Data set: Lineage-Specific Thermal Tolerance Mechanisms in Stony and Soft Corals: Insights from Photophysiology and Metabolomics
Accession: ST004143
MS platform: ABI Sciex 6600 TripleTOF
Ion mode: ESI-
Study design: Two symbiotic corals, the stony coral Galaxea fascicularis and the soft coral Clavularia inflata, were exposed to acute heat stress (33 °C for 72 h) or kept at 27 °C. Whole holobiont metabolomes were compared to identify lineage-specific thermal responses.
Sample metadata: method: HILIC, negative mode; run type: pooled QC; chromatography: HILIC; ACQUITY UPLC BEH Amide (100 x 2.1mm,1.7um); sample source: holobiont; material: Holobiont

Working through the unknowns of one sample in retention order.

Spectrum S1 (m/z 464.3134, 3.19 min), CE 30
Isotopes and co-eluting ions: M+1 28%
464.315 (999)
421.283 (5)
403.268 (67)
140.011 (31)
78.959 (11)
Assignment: The ion is C23H47NO6P-. A better scan would help confirm this.

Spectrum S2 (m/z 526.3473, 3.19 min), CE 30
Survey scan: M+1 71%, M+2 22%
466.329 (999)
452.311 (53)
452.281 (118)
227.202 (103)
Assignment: Neutral losses: C2H4O2 to 466.329.

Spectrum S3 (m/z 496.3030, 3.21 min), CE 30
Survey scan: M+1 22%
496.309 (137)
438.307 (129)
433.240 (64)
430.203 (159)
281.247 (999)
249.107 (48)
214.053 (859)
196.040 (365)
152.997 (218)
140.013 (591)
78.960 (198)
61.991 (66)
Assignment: Fragment formulas: 281.247 C18H33O2-, 152.997 C3H6O5P-, 78.960 O3P-. Tentatively the lipid LPE 18:0;O (C23H48NO8P, [M-H]-). Confidence 0.85.

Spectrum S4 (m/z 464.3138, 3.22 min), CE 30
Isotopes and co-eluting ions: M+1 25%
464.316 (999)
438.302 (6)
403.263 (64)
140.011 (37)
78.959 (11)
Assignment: Probably LPE O-18:1, C23H48NO6P, as [M-H]-. Confidence 0.82.

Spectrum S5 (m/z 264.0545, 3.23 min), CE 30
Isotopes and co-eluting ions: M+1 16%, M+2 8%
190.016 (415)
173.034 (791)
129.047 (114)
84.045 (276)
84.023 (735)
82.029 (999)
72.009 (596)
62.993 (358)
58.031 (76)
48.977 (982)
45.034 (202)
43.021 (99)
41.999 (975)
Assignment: Tentative composition C9H14NO6S-. This ion alone may not settle the call. Confidence 0.84.

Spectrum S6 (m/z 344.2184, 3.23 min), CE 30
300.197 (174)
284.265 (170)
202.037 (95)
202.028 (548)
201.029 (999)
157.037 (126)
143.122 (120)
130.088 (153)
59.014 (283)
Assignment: The ion is C16H30N3O5-. A better scan would help confirm this. Some main peaks are unassigned, so the spectrum may be mixed. The spectrum may be mixed.

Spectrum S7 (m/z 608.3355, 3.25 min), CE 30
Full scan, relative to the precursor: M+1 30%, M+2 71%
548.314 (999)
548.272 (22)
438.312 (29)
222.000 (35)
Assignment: Tentative composition C32H51NO8P-. This ion alone may not settle the call. Confidence 0.55.

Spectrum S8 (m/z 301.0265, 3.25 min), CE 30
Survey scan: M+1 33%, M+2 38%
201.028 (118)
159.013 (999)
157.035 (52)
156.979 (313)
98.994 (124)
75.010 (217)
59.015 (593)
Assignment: Small ions: 75.010 C2H3O3-, 59.015 C2H3O2-.

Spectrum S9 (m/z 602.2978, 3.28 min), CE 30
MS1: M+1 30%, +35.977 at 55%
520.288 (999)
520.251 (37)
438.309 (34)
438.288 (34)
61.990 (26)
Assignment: Formula candidates: C25H48NO15-, score 0.28.

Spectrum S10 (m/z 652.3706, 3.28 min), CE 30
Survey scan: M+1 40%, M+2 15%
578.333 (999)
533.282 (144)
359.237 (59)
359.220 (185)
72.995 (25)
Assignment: Fragments: 578.333 C31H48NO9-, 359.220 C22H31O4-. Tentative composition C34H54NO11-. Confidence 0.57.

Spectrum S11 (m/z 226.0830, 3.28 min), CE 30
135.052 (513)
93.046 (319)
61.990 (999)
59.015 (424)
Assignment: Assigned ions: 93.046 C5H5N2-, 59.015 C2H3O2-. Tentative composition C9H12N3O4-. Confidence 0.51.

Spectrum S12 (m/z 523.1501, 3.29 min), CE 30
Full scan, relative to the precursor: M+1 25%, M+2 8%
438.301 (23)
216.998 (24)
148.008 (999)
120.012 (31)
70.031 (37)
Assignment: Formula candidates: C22H27N4O9S-, score 0.09.

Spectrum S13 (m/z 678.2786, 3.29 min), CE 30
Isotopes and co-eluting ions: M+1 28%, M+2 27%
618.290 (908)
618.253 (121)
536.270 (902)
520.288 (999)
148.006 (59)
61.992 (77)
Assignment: Formula candidates: C42H42ClFNO4-, score 0.15.

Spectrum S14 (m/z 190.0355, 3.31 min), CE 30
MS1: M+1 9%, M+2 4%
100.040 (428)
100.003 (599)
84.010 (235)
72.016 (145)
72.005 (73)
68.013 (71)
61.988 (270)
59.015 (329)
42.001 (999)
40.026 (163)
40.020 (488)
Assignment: Peaks explained: 100.003 C3H2NO3-, 40.020 C2H2N-. Tentative composition C6H8NO6-. Class: Carboxylic acids and derivatives. Confidence 0.87.

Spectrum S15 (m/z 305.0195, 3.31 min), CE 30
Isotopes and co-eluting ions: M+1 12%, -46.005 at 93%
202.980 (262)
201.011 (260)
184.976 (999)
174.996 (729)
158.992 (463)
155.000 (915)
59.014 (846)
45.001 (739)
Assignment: Tentative composition C7H13O11S-. This ion alone may not settle the call. Confidence 0.63.
